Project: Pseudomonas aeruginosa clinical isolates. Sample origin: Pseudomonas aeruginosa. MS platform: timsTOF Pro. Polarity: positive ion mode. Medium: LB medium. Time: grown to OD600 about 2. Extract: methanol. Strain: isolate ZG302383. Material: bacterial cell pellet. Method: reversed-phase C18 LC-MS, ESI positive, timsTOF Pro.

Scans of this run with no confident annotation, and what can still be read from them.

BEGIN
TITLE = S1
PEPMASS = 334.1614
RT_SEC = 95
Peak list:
55.0542 / 31
56.0498 / 58 C3H6N+
57.0428 / 34
59.0498 / 34
60.0438 / 132 C2H6NO+
72.0803 / 459 C4H10N+
75.0254 / 34
80.0480 / 46
84.0439 / 211 C4H6NO+
84.0820 / 56
85.0337 / 36
86.0964 / 67 C5H12N+
88.0398 / 30
97.0296 / 39
102.0548 / 101 C4H8NO2+
103.0580 / 32
104.0548 / 53
106.0501 / 55 C3H8NO3+
110.0743 / 34
114.0922 / 94 C6H12NO+
118.0871 / 31
119.0824 / 29
123.0556 / 77 C6H7N2O+
129.1014 / 45
130.0501 / 31
136.0620 / 57
137.0656 / 36
140.0713 / 32
141.1284 / 34
148.0623 / 103
159.1128 / 1000 C7H15N2O2+ loss of C6H9NO5
160.1167 / 97
187.1082 / 117 C8H15N2O3+ loss of C5H9NO4
200.1017 / 41
201.1250 / 34
241.0803 / 31
END
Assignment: Tentatively Ser-Val-Glu, CC(C)C(NC(=O)C(N)CO)C(=O)NC(CCC(=O)O)C(=O)O or a related isomer (C13H23N3O7, [M+H]+).
Ranked candidates for C13H23N3O7 [M+H]+: Ser-Val-Glu, CC(C)C(NC(=O)C(N)CO)C(=O)NC(CCC(=O)O)C(=O)O 53%; not listed 47%

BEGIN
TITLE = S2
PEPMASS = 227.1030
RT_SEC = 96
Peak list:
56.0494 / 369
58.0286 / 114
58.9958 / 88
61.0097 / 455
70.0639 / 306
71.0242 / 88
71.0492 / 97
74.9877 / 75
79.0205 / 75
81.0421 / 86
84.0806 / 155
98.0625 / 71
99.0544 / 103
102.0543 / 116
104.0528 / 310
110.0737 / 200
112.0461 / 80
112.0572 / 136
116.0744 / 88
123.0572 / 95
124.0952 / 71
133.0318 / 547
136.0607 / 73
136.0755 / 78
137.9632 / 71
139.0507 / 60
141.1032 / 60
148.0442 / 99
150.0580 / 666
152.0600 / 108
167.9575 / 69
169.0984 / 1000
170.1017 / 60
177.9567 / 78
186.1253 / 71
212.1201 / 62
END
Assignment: Ion formula probably C10H15N2O4+. A better scan would help confirm this.

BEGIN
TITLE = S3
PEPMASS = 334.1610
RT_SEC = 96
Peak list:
55.0538 / 241 C4H7+
57.0315 / 26
60.0437 / 151 C2H6NO+
70.0638 / 48
72.0807 / 760 C4H10N+
73.0838 / 28
78.0328 / 44
84.0444 / 117 C4H6NO+
84.0822 / 51
85.0272 / 40
86.0967 / 73 C5H12N+
94.0633 / 52
97.0325 / 40
102.0551 / 189 C4H8NO2+
103.0576 / 42
104.0574 / 45
114.0899 / 51
118.0865 / 108 C5H12NO2+
123.0573 / 48
124.0613 / 40
129.1031 / 66 C6H13N2O+
130.0495 / 35
134.0752 / 29
136.0619 / 64
147.0773 / 28
148.0618 / 217
149.0618 / 29
159.1130 / 1000 C7H15N2O2+ loss of C6H9NO5
160.1161 / 186
183.1150 / 30
187.1074 / 39
201.1230 / 32
203.0683 / 38
217.0797 / 38
221.0260 / 30
247.1287 / 82 C10H19N2O5+ loss of C3H5NO2
END
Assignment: Tentatively Ser-Val-Glu, CC(C)C(NC(=O)C(N)CO)C(=O)NC(CCC(=O)O)C(=O)O or a related isomer (C13H23N3O7, [M+H]+).
Ranked candidates for C13H23N3O7 [M+H]+: Ser-Val-Glu, CC(C)C(NC(=O)C(N)CO)C(=O)NC(CCC(=O)O)C(=O)O 54%; not listed 46%

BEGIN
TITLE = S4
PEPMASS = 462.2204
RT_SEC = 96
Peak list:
56.0491 / 143 C3H6N+
57.0206 / 75
60.0448 / 268 C2H6NO+
70.0647 / 227 C4H8N+
72.0802 / 748 C4H10N+
74.0593 / 90 C3H8NO+
84.0444 / 973 C4H6NO+
84.0820 / 103
86.0965 / 338 C5H12N+
96.0464 / 81
101.0721 / 109 C4H9N2O+
102.0555 / 340 C4H8NO2+
106.0493 / 89 C3H8NO3+
114.0926 / 136
118.0863 / 86 C5H12NO2+
130.0501 / 376 C5H8NO3+
133.0601 / 79 C4H9N2O3+
135.0315 / 130 C7H5NO2+•
147.0770 / 563 C5H11N2O3+
152.0560 / 705
159.1141 / 1000
164.9196 / 76
187.1073 / 618 C8H15N2O3+
188.1117 / 102
195.0750 / 76
223.0683 / 130 C5H11N4O6+
227.1054 / 84
240.0952 / 278
241.0819 / 449 C10H13N2O5+
244.1667 / 100 C11H22N3O3+
246.1453 / 198 C10H20N3O4+
247.1295 / 167 C10H19N2O5+
258.1089 / 868 C10H16N3O5+
259.1129 / 219
276.1191 / 152 C10H18N3O6+ loss of C8H14N2O3
346.0531 / 83
END
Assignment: Likely formula C18H31N5O9 ([M+H]+, ion C18H32N5O9+).
Ranked candidates for C18H31N5O9 [M+H]+: CC(C)C(NC(=O)C(N)CO)C(=O)NC(CCC(=O)O)C(=O)NC(CCC(N)=O)C(=O)O (in silico) 13%; not listed 87%

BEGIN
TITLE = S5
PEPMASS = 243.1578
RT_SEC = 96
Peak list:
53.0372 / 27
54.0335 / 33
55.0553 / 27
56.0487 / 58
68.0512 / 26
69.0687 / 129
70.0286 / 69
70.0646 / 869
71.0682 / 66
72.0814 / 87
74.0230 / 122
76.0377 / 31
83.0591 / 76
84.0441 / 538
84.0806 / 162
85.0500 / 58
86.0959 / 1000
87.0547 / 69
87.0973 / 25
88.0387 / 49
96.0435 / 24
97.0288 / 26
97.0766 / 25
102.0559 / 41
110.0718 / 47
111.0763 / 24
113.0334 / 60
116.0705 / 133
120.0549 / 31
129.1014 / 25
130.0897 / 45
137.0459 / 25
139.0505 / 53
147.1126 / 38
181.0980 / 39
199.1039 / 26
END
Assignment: Low-mass fragments fit 86.0959 C5H12N+, 84.0806 C5H10N+, 72.0814 C4H10N+, 70.0646 C4H8N+.

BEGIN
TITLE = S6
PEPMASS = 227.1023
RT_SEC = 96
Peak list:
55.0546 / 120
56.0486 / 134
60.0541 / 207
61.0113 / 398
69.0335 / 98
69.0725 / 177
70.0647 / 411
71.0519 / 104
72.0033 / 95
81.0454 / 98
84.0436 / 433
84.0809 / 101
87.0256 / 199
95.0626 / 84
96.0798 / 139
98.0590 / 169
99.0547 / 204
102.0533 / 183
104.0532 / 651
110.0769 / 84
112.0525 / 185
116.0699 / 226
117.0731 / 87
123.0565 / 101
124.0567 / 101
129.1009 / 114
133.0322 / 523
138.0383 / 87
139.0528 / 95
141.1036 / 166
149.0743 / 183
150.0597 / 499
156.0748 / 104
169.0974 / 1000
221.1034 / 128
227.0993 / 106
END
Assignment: Ion formula probably C10H15N2O4+.

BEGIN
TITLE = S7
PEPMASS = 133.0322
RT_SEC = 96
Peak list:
45.0322 / 41
46.9939 / 78
57.0334 / 44 C3H5O+ loss of C2H4OS
58.9948 / 55 C2H3S+ loss of C3H6O2
61.0101 / 587 C2H5S+ loss of C3H4O2
69.0324 / 48
69.0721 / 40
70.0286 / 65
70.9966 / 52
72.0019 / 109
74.0240 / 40
74.9887 / 35
75.0256 / 28
77.0054 / 75 C2H5OS+ loss of C3H4O
84.0815 / 35
85.0091 / 80
85.0286 / 66 C4H5O2+ loss of CH4S
85.0451 / 36
86.0297 / 39
86.0466 / 32
86.0969 / 68
87.0259 / 1000 C4H7S+ loss of CH2O2
88.0294 / 75
90.9026 / 21
91.0199 / 48
105.0007 / 99 C3H5O2S+ loss of C2H4
105.0503 / 39
118.9852 / 31
133.0320 / 104 precursor
END
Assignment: Likely formula C5H8O2S ([M+H]+, ion C5H9O2S+). A better scan would help confirm this.

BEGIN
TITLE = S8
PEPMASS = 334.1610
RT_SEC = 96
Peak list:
55.0537 / 81 C4H7+
56.0486 / 18
60.0434 / 143
70.0635 / 29
72.0801 / 665 C4H10N+
74.0235 / 24
84.0436 / 118 C4H6NO+
86.0961 / 44 C5H12N+
88.0576 / 20
94.0646 / 21
98.0319 / 18
102.0549 / 87 C4H8NO2+
106.0507 / 20
114.0939 / 38
118.0873 / 68 C5H12NO2+
123.0553 / 72 C6H7N2O+
127.0914 / 23
129.1020 / 75 C6H13N2O+
133.0609 / 18
136.0620 / 90
144.9824 / 20
148.0622 / 90
156.1012 / 25
159.1134 / 1000 C7H15N2O2+ loss of C6H9NO5
160.1162 / 95
167.9983 / 19
170.0058 / 18
173.1326 / 27
183.1132 / 20
187.1070 / 67 C8H15N2O3+ loss of C5H9NO4
201.1227 / 28
216.1357 / 26
217.0801 / 31
247.1283 / 61 C10H19N2O5+ loss of C3H5NO2
248.1324 / 26
316.1462 / 19
END
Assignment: Tentatively Ser-Val-Glu, CC(C)C(NC(=O)C(N)CO)C(=O)NC(CCC(=O)O)C(=O)O or a related isomer (C13H23N3O7, [M+H]+).
Ranked candidates for C13H23N3O7 [M+H]+: Ser-Val-Glu, CC(C)C(NC(=O)C(N)CO)C(=O)NC(CCC(=O)O)C(=O)O 55%; not listed 45%

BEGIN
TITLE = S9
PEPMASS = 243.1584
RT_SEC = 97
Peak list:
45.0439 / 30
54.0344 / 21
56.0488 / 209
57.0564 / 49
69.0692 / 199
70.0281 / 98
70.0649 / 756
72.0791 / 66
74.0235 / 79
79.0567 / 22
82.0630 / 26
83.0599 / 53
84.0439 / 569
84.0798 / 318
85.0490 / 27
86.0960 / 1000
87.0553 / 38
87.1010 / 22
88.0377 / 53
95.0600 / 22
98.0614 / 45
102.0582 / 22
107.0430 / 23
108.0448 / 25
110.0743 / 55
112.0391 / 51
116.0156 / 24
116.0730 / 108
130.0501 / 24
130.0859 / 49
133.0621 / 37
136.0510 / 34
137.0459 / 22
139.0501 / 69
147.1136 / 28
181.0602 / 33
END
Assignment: Low-mass fragments fit 86.0960 C5H12N+, 83.0599 C4H7N2+, 70.0649 C4H8N+, 56.0488 C3H6N+.

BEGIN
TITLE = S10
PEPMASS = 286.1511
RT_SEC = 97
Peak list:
55.0546 / 111 C4H7+
56.0491 / 296 C3H6N+
60.0551 / 148
67.0276 / 99
70.0641 / 1000
80.0481 / 197
81.0444 / 165 C4H5N2+
84.0444 / 803 C4H6NO+
84.0807 / 212 C5H10N+
85.0583 / 108
94.0278 / 116
98.0610 / 195 C5H8NO+ loss of C6H12N4O3
102.0552 / 148 C4H8NO2+ loss of C7H12N4O2
104.0533 / 128
110.0358 / 128 C4H4N3O+ loss of C7H16N2O3
110.0713 / 138 C5H8N3+ loss of C6H12N2O4
112.0891 / 158
113.0715 / 121 C5H9N2O+ loss of C6H11N3O3
115.0872 / 99 C5H11N2O+ loss of C6H9N3O3
116.0715 / 527 C5H10NO2+ loss of C6H10N4O2
133.0300 / 138
136.0659 / 99
137.0466 / 655 C5H5N4O+ loss of C6H15NO3
138.0510 / 103
144.0668 / 103
151.0606 / 101
154.0617 / 202 C6H8N3O2+ loss of C5H12N2O2
175.1232 / 135
181.0985 / 424
208.1105 / 153
209.0934 / 308 C10H13N2O3+ loss of CH7N3O
210.0943 / 195
227.1031 / 586 C10H15N2O4+ loss of CH5N3
252.0966 / 123
269.1239 / 182 C11H17N4O4+ loss of NH3
286.1514 / 352 precursor
END
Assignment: Ion formula probably C11H20N5O4+. Class: Carboxylic acids and derivatives.
Ranked candidates for C11H19N5O4 [M+H]+: NC(N)=NCCCC(NC(=O)C1CCC(=O)N1)C(=O)O 20%; cyclo(L-arginyl-glutamyl), N=C(N)NCCCC1NC(=O)C(CCC(=O)O)NC1=O 10%; NC(N)=NCCCC(NC(=O)C1CC(=O)CN1)C(=O)O (in silico) 3%; not listed 67%

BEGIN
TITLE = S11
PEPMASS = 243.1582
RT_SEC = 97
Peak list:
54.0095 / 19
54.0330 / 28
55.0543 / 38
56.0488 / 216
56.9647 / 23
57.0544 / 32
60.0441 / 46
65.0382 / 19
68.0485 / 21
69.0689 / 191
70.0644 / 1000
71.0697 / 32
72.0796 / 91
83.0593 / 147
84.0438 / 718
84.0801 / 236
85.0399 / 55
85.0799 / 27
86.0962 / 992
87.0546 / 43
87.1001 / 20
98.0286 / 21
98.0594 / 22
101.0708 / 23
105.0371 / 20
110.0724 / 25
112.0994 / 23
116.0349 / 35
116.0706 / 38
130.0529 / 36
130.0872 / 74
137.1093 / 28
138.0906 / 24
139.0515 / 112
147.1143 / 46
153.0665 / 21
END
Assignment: Low-mass fragments fit 86.0962 C5H12N+, 56.0488 C3H6N+.

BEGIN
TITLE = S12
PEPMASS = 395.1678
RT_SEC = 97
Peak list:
56.0497 / 56 C3H6N+
69.0451 / 90 C3H5N2+
69.0691 / 75 C5H9+
81.0437 / 56
82.0700 / 40
83.0600 / 108 C4H7N2+
84.0430 / 212
86.0979 / 38
95.0605 / 82 C5H7N2+
104.0542 / 88
110.0717 / 1000 C5H8N3+
111.0704 / 59
111.0793 / 47
121.0779 / 39
123.0569 / 50
130.0492 / 104 C5H8NO3+
135.0280 / 61
147.0753 / 221
148.0872 / 83 C8H10N3+
150.0591 / 144
176.0836 / 109 C11H12O2+•
178.1340 / 57 C10H16N3+
205.1195 / 69
221.1027 / 541
222.1071 / 106
223.1563 / 268 C11H19N4O+ loss of C5H4N2O5
249.0984 / 562 C11H13N4O3+ loss of C5H10N2O3
250.1005 / 62
250.1171 / 44
260.1606 / 59
266.1257 / 45 C11H16N5O3+ loss of C5H7NO3
267.1082 / 48 C11H15N4O4+ loss of C5H8N2O2
281.0964 / 38
284.1386 / 46
355.0924 / 54
395.1660 / 109 precursor
END
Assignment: Likely formula C16H22N6O6 ([M+H]+, ion C16H23N6O6+).
Ranked candidates: NC(=O)CCC(NC(=O)C(Cc1cnc[nH]1)NC(=O)C1CCC(=O)N1)C(=O)O as [M+H]+ (in silico) 15%; NC(=O)CCC(NC(=O)C(Cc1cnc[nH]1)NC(=O)C(N)CCC(=O)O)C(=O)O as [M+H-H2O]+ 5%; not listed 80%

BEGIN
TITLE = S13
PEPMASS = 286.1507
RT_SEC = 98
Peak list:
46.0277 / 172
56.0495 / 255 C3H6N+
68.0513 / 110
70.0648 / 1000 C4H8N+
73.0831 / 95
84.0437 / 766 C4H6NO+
84.0804 / 210 C5H10N+
85.0471 / 162
86.0958 / 129 C5H12N+
91.0518 / 119
96.0417 / 103
98.0610 / 262 C5H8NO+ loss of C6H12N4O3
104.0524 / 210
110.0737 / 103
112.0867 / 728 C5H10N3+ loss of C6H10N2O4
113.0719 / 93 C5H9N2O+ loss of C6H11N3O3
115.0873 / 146 C5H11N2O+ loss of C6H9N3O3
116.0719 / 742
137.0466 / 680 C5H5N4O+ loss of C6H15NO3
150.0574 / 327
152.0578 / 91 C5H6N5O+ loss of C6H14O3
154.0618 / 370 C6H8N3O2+ loss of C5H12N2O2
156.0258 / 91
157.0500 / 153 C7H9O4+ loss of C4H11N5
158.0920 / 148 C6H12N3O2+ loss of C5H8N2O2
175.1210 / 157
181.0989 / 604
182.0826 / 98
208.1093 / 107 C10H14N3O2+ loss of CH6N2O2
209.0921 / 229 C10H13N2O3+ loss of CH7N3O
227.1049 / 914
228.1062 / 231
244.1333 / 105
252.0990 / 143
269.1234 / 215
286.1522 / 938 precursor
END
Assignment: Likely formula C11H19N5O4 ([M+H]+, ion C11H20N5O4+). Class: Carboxylic acids and derivatives. A better scan would help confirm this.
Ranked candidates for C11H19N5O4 [M+H]+: cyclo(L-arginyl-glutamyl), N=C(N)NCCCC1NC(=O)C(CCC(=O)O)NC1=O 31%; NC(N)=NCCCC(NC(=O)C1CCC(=O)N1)C(=O)O 9%; not listed 60%

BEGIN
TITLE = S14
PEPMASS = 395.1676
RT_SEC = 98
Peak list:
56.0489 / 64 C3H6N+
58.9938 / 34
70.0659 / 36
72.0801 / 77 C4H10N+
81.0458 / 50 C4H5N2+
83.0590 / 202
84.0442 / 175 C4H6NO+
86.0954 / 151
93.0434 / 57
95.0609 / 62 C5H7N2+
101.0712 / 66 C4H9N2O+
104.0525 / 59
110.0719 / 1000 C5H8N3+
130.0513 / 116
133.0309 / 65
137.0450 / 43 C4H9O5+
147.0555 / 53 C8H7N2O+
147.0767 / 126 C5H11N2O3+
148.0866 / 87 C8H10N3+
150.0590 / 101
156.0775 / 60 C6H10N3O2+
175.0995 / 45
176.0836 / 115 C11H12O2+•
178.1342 / 91 C10H16N3+
215.0703 / 41
221.1036 / 829 C10H13N4O2+ loss of C6H10N2O4
222.1060 / 36
223.1534 / 209
249.0980 / 537 C11H13N4O3+ loss of C5H10N2O3
250.1019 / 82
251.1502 / 101
260.1593 / 82
267.0570 / 46
267.1096 / 104 C11H15N4O4+ loss of C5H8N2O2
331.1110 / 41
395.1662 / 42 precursor
END
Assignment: Likely formula C16H22N6O6 ([M+H]+, ion C16H23N6O6+).
Ranked candidates: NC(=O)CCC(NC(=O)C(Cc1cnc[nH]1)NC(=O)C1CCC(=O)N1)C(=O)O as [M+H]+ (in silico) 15%; NC(=O)CCC(NC(=O)C(Cc1cnc[nH]1)NC(=O)C(N)CCC(=O)O)C(=O)O as [M+H-H2O]+ 5%; not listed 80%

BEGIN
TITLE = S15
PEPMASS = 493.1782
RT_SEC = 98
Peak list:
74.0222 / 60
74.0600 / 342 C3H8NO+
84.0437 / 588 C4H6NO+
85.0274 / 75
86.0960 / 153 C5H12N+
88.0386 / 59 C3H6NO2+
98.9822 / 57
99.0634 / 45
101.0713 / 94 C4H9N2O+
102.0546 / 335 C4H8NO2+
112.0768 / 69 C6H10NO+
130.0516 / 71
135.0305 / 177 C5H3N4O+
140.0713 / 159 C7H10NO2+
148.0611 / 284 C5H10NO4+
152.0568 / 1000
153.0627 / 73
157.0971 / 56 C7H13N2O2+
185.0541 / 57
185.0919 / 167 C8H13N2O3+
203.0649 / 59
203.1021 / 751 C8H15N2O4+
213.0868 / 86 C9H13N2O4+
217.0799 / 68
227.0665 / 69 C9H11N2O5+
227.1042 / 51
228.0511 / 100 C9H10NO6+
231.0983 / 358 C9H15N2O5+
235.1189 / 67
245.0770 / 142 C9H13N2O6+
246.1449 / 101 C10H20N3O4+
263.0868 / 346 C9H15N2O7+
310.0977 / 47
346.1236 / 110 C13H20N3O8+ loss of C5H9NO4
374.1227 / 49
401.1691 / 48 C16H25N4O8+ loss of C2H4O4
END
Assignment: Likely formula C18H28N4O12 ([M+H]+, ion C18H29N4O12+). Class: Polypeptides.
Ranked candidates for C18H28N4O12 [M+H]+: CC(O)C(N)C(=O)NC(CCC(=O)O)C(=O)NC(CC(=O)O)C(=O)NC(CCC(=O)O)C(=O)O (in silico) 14%; not listed 86%

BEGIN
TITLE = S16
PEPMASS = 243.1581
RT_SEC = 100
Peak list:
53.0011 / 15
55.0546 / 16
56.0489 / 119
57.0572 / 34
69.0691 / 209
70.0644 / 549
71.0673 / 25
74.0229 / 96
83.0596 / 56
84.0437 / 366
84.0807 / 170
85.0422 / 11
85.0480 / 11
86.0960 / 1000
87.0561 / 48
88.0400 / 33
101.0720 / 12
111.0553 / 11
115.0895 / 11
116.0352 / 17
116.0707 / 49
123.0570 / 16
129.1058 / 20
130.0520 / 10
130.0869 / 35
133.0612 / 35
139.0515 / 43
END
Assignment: Low-mass fragments fit 86.0960 C5H12N+, 84.0807 C5H10N+, 56.0489 C3H6N+.
